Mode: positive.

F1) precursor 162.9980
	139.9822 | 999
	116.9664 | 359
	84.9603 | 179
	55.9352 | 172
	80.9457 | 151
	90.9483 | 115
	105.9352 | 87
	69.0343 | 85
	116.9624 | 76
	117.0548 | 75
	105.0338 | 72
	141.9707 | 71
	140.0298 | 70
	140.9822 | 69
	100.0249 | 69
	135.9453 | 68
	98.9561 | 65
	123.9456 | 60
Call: Reads as inorganic or metal-containing ion. Retention time: 80 s.

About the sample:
Organism or sample type: Homo sapiens
MS platform: Q Exactive
Study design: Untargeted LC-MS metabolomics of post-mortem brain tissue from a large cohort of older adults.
This injection: material: brain tissue
Title: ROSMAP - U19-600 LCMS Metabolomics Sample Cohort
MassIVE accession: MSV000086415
